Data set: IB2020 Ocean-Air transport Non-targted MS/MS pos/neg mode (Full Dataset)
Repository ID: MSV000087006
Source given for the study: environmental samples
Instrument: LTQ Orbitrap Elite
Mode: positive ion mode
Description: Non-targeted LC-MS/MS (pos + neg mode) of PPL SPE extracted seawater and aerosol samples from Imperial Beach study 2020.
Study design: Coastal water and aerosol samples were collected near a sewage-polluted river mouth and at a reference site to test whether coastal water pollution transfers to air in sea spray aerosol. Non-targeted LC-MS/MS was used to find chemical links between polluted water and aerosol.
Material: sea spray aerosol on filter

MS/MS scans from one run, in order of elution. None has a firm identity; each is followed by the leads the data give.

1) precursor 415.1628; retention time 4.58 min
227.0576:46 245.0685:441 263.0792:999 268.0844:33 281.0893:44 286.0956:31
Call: Likely metal adduct ion. Confidence 0.54.

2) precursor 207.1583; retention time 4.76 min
89.0591:999[C4H9O2+] 101.0955:157[C6H13O+] 107.0696:126[C4H11O3+] 133.0853:259[C6H13O3+ (loss of C4H10O)] 147.1161:88 151.0958:209[C6H15O4+ (loss of C4H8)]
161.0953:87 165.0902:69 189.0902:89 189.1266:83
Call: [M+H]+ of C10H22O4; best candidate, uncertain: Triethylene glycol monobutyl ether, CCCCOCCOCCOCCO. Confidence 0.64.
Candidates for C10H22O4 [M+H]+, with the chance of each: Triethylene glycol monobutyl ether, CCCCOCCOCCOCCO 64%; none of these 36%

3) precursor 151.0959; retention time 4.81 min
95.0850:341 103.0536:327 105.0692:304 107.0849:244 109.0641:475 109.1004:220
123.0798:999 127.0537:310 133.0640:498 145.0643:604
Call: Ion formula C6H15O4+; adduct and structure open. This scan alone may not settle the call.

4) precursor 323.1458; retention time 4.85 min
207.0987:34[C10H16NaO3+] 261.1448:19[C14H22NaO3+ (loss of CH2O3)] 263.1254:26 265.1038:16[C12H18NaO5+ (loss of C3H6O)] 277.1415:23 279.1217:17
291.1201:43[C14H20NaO5+ (loss of CH4O)] 305.1364:66 305.1736:16 323.1461:999[C15H24NaO6+ (precursor)]
Call: C15H24NaO6+; most likely C15H24O6 as [M+Na]+. No structure assigned. This scan alone may not settle the call. Confidence 0.86.

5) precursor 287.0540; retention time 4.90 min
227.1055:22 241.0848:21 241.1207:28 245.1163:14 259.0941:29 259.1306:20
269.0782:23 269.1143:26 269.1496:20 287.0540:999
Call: Best ion formula, uncertain: C15H11O6+.

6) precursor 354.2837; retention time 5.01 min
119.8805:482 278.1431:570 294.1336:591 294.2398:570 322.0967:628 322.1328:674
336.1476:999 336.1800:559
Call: Ion formula C17H40NO6+; adduct and structure open. This scan alone may not settle the call.

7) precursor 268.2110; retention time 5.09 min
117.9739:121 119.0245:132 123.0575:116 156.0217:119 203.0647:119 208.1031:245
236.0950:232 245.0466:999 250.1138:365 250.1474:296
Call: Best ion formula, uncertain: C12H30NO5+. Another ion of the same compound would help confirm this.

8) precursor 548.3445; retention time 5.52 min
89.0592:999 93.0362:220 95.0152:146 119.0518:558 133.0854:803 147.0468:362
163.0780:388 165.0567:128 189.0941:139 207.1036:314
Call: Fragments with one fitting formula: 133.0854 C6H13O3+, 89.0592 C4H9O2+. Commonly read as 133.0854 (polyethylene glycol unit), 89.0592 (polyethylene glycol unit), though other structures fit.

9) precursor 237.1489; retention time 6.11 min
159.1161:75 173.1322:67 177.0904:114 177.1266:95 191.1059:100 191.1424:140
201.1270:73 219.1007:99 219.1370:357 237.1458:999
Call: Mass differences fit 2 H2O to 201.1270, CH2O2 to 191.1424, C2H6O to 191.1059, CH2O2 + H2O to 173.1322. Fragments with one fitting formula: 173.1322 C13H17+, 159.1161 C12H15+.

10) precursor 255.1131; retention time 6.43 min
72.0440:25[C3H6NO+] 88.0212:27[C3H6NS+] 100.0753:299[C5H10NO+] 101.0785:11 116.0525:289[C5H10NS+] 117.0561:10
255.1133:999[C10H20N2NaO2S+ (precursor)]
Call: [M+Na]+ of C10H20N2O2S; best candidate, uncertain: diethylcarbamothioyl N,N-diethylcarbamate, CCN(CC)C(=O)OC(=S)N(CC)CC. Confidence 0.57.

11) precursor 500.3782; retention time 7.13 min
57.0332:41[C3H5O+] 59.0488:622[C3H7O+] 99.0803:37 101.0953:35 115.0751:62[C6H11O2+] 117.0906:999[C6H13O2+]
135.1013:34 175.1325:281[C9H19O3+] 233.1748:74
Call: [M+NH4]+ of C24H50O9, probably PPG (8), CC(O)COC(C)COC(C)COC(C)COC(C)COC(C)COC(C)COC(C)CO. Class: Organooxygen compounds. Confidence 0.72.
Candidates for C24H50O9 [M+NH4]+, with the chance of each: PPG (8), CC(O)COC(C)COC(C)COC(C)COC(C)COC(C)COC(C)COC(C)CO 72%; CC(O)COC(C)COC(C)COC(C)COCC(C)OCC(C)OCC(C)OCC(C)O 6%; none of these 22%

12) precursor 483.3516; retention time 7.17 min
57.0338:64[C3H5O+] 59.0495:999[C3H7O+] 99.0801:81[C6H11O+] 115.0749:136[C6H11O2+] 117.0906:996[C6H13O2+] 151.0744:42[C9H11O2+]
175.1325:215[C9H19O3+] 223.0931:49 229.1399:95 233.1736:58[C12H25O4+]
Call: [M+H]+ of C24H50O9, probably PPG (8), CC(O)COC(C)COC(C)COC(C)COC(C)COC(C)COC(C)COC(C)CO. Confidence 0.78.
Candidates for C24H50O9 [M+H]+, with the chance of each: PPG (8), CC(O)COC(C)COC(C)COC(C)COC(C)COC(C)COC(C)COC(C)CO 78%; CC(O)COCC(C)OC(C)(C)OC(C)COCC(C)OC(C)(C)OC(C)COCC(C)O 4%; none of these 18%

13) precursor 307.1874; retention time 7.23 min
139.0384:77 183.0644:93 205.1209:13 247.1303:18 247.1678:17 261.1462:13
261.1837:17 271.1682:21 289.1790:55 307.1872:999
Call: Best ion formula, uncertain: C16H28NaO4+. Another ion of the same compound would help confirm this.

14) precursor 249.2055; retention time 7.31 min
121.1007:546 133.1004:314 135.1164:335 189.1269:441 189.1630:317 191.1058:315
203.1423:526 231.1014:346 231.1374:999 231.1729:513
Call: Best ion formula, uncertain: C13H29O4+. This spectrum alone may not be enough to confirm it.

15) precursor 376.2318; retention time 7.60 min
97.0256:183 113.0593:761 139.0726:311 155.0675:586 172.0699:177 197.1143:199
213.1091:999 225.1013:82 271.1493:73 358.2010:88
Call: Best ion formula, uncertain: C18H34NO7+. Another ion of the same compound would help confirm this.

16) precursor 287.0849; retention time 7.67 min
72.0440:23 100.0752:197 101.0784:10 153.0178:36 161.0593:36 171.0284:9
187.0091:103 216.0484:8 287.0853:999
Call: Fragments with one fitting formula: 100.0752 C5H10NO+, 72.0440 C3H6NO+.

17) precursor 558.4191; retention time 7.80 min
59.0468:198 59.0499:461[C3H7O+] 99.0802:38 101.0961:36 115.0746:102[C6H11O2+] 117.0904:999[C6H13O2+]
135.1013:33 175.1321:298[C9H19O3+] 233.1734:105[C12H25O4+]
Call: [M+NH4]+ of C27H56O10, probably PPG (9), CC(O)COC(C)COC(C)COC(C)COC(C)COC(C)COC(C)COC(C)COC(C)CO. Confidence 0.70.
Candidates for C27H56O10 [M+NH4]+, with the chance of each: PPG (9), CC(O)COC(C)COC(C)COC(C)COC(C)COC(C)COC(C)COC(C)COC(C)CO 70%; none of these 30%

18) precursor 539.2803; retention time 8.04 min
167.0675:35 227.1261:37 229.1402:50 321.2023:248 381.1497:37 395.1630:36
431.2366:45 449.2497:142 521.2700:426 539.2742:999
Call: Mass differences fit H2O to 521.2700.

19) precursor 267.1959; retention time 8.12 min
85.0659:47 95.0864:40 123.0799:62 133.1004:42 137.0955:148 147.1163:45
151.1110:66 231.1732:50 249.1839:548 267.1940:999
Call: Fragments with one fitting formula: 151.1110 C10H15O+, 147.1163 C11H15+, 137.0955 C9H13O+, 133.1004 C10H13+, 123.0799 C8H11O+.

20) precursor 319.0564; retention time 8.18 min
100.0751:130[C5H10NO+] 154.0293:22[C5H9NNaOS+] 155.0370:54 187.0089:483 188.0168:102[C5H11NNaOS2+] 248.0201:18
255.1129:102[C10H20N2NaO2S+ (loss of S2)] 319.0566:999[C10H20N2NaO2S3+ (precursor)]
Call: C10H20N2NaO2S3+; most likely C10H20N2O2S3 as [M+Na]+. No structure assigned. Confidence 0.80.
Candidates for C10H20N2O2S3 [M+Na]+, with the chance of each: CCN(CC)C(=O)SSSC(=O)N(CC)CC (in silico) 20%; none of these 80%

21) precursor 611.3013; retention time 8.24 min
197.0779:110[C8H14NaO4+] 211.0936:248[C9H16NaO4+] 213.1125:40 227.1267:69[C12H19O4+] 401.2153:35[C20H33O8+] 423.1977:649[C20H32NaO8+]
424.2018:48 437.2133:312[C21H34NaO8+] 438.2154:21 611.3011:999[C29H48NaO12+ (precursor)]
Call: Best ion formula, uncertain: C29H48NaO12+.

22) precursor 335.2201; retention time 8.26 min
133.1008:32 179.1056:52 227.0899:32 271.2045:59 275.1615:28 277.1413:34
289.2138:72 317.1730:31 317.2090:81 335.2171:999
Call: Mass differences fit H2O to 317.2090, CH2O2 to 289.2138, CH2O2 + H2O to 271.2045. Fragments with one fitting formula: 133.1008 C10H13+.

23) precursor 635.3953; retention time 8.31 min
563.3739:264[C27H56NaO10+ (loss of C3H4O2)] 564.3784:33 635.3957:999[C30H60NaO12+ (precursor)]
Call: C30H60NaO12+; most likely C30H60O12 as [M+Na]+. No structure assigned. Another ion of the same compound would help confirm this. Confidence 0.78.

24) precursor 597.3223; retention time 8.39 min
183.0976:32[C8H16NaO3+] 211.0931:131[C9H16NaO4+] 227.1257:80 229.1397:35[C10H22NaO4+] 249.1077:46 387.2343:54[C18H36NaO7+]
395.1993:37 409.2179:506[C20H34NaO7+] 437.2117:140[C21H34NaO8+] 597.3231:999[C29H50NaO11+ (precursor)]
Call: Best ion formula, uncertain: C29H50NaO11+.

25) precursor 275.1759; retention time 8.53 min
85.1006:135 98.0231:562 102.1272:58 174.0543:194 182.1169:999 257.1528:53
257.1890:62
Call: Fragments with one fitting formula: 102.1272 C6H16N+, 98.0231 C4H4NO2+, 85.1006 C6H13+.

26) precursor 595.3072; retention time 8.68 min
181.0833:40[C8H14NaO3+] 195.0984:84[C9H16NaO3+] 197.0775:42[C8H14NaO4+] 211.0933:116[C9H16NaO4+] 227.1267:42[C12H19O4+] 407.2024:408[C20H32NaO7+]
421.2187:181[C21H34NaO7+] 423.1974:179[C20H32NaO8+] 437.2137:102[C21H34NaO8+] 595.3044:999[C29H48NaO11+ (precursor)]
Call: Best ion formula, uncertain: C29H48NaO11+. Confidence 0.63.

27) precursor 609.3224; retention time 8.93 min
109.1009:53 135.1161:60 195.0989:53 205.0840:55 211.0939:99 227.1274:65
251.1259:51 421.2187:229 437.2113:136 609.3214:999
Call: Fragments with one fitting formula: 135.1161 C10H15+, 109.1009 C8H13+.

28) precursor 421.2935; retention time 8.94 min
81.0694:83[C6H9+] 83.0850:83[C6H11+] 95.0850:146[C7H11+] 97.1008:78[C7H13+] 109.1007:154[C8H13+] 123.1163:86[C9H15+]
147.0436:999[C9H7O2+] 165.0543:196[C9H9O3+] 195.0995:61 421.2992:268
Call: Best ion formula, uncertain: C25H41O5+. Confidence 0.70.

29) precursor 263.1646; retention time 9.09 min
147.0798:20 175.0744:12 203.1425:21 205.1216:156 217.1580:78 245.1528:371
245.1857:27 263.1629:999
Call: Mass differences fit H2O to 245.1528, CH2O2 to 217.1580.

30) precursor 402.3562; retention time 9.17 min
283.2621:999[C18H35O2+] 284.2654:196 402.3561:166[C23H48NO4+ (precursor)]
Call: Likely 2-hexadecanoyloxyethyl-bis(2-hydroxyethyl)-methylazanium, CCCCCCCCCCCCCCCC(=O)OCC[N+](C)(CCO)CCO or a close isomer (C23H48NO4, [M]+). Confidence 0.70.
Candidates, with the chance of each: 2-hexadecanoyloxyethyl-bis(2-hydroxyethyl)-methylazanium, CCCCCCCCCCCCCCCC(=O)OCC[N+](C)(CCO)CCO as [M]+ 70%; 2-[2-[2-(methylamino)ethoxy]ethoxy]ethyl hexadecanoate, CCCCCCCCCCCCCCCC(=O)OCCOCCOCCNC as [M+H]+ 5%; none of these 25%

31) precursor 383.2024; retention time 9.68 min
67.0538:6 109.1007:33[C8H13+] 155.1063:8[C9H15O2+] 173.1169:13[C9H17O3+] 267.1195:66[C12H20NaO5+] 268.1223:8
281.1351:37[C13H22NaO5+] 327.1404:158[C14H24NaO7+ (loss of C4H8)] 328.1436:21 383.2028:999[C18H32NaO7+ (precursor)]
Call: [M+Na]+ of C18H32O7, probably Tributyl citrate, CCCCOC(=O)CC(O)(CC(=O)OCCCC)C(=O)OCCCC. Confidence 0.86.
Candidates for C18H32O7 [M+Na]+, with the chance of each: Tributyl citrate, CCCCOC(=O)CC(O)(CC(=O)OCCCC)C(=O)OCCCC 86%; tris(2-methylpropyl) 2-hydroxypropane-1,2,3-tricarboxylate, CC(C)COC(=O)CC(O)(CC(=O)OCC(C)C)C(=O)OCC(C)C 6%; none of these 8%

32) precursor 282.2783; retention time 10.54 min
83.0851:153[C6H11+] 97.1008:207[C7H13+] 111.1164:140[C8H15+] 114.0909:149[C6H12NO+] 128.1066:121[C7H14NO+] 135.1165:132[C10H15+]
149.1321:135[C11H17+] 247.2415:387[C18H31+ (loss of H2O + NH3)] 265.2520:296[C18H33O+ (loss of NH3)] 282.2784:999[C18H36NO+ (precursor)]
Call: A weak lead: FA 18:1 amide, C18H35NO, [M+H]+. Confidence 0.51.

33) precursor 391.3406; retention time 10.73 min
57.0702:102[C4H9+] 71.0851:200[C5H11+] 85.1007:214[C6H13+] 89.0592:999 97.1004:59[C7H13+] 107.0697:127[C4H11O3+]
133.0854:622 151.0959:130[C6H15O4+] 177.1117:91 195.1223:259[C8H19O5+]
Call: Tentatively 2-[2-[2-(2-tetradecoxyethoxy)ethoxy]ethoxy]ethanol, CCCCCCCCCCCCCCOCCOCCOCCOCCO or a related isomer (C22H46O5, [M+H]+). Confidence 0.63.
Candidates for C22H46O5 [M+H]+, with the chance of each: 2-[2-[2-(2-tetradecoxyethoxy)ethoxy]ethoxy]ethanol, CCCCCCCCCCCCCCOCCOCCOCCOCCO 63%; none of these 37%

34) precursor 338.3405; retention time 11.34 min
256.2625:496[C16H34NO+ (loss of C6H10)] 257.2659:64 338.3403:999[C22H44NO+ (precursor)]
Call: Likely N-cyclohexylhexadecanamide, CCCCCCCCCCCCCCCC(=O)NC1CCCCC1 or a close isomer (C22H43NO, [M+H]+). Confidence 0.75.
Candidates for C22H43NO [M+H]+, with the chance of each: N-cyclohexylhexadecanamide, CCCCCCCCCCCCCCCC(=O)NC1CCCCC1 75%; none of these 25%
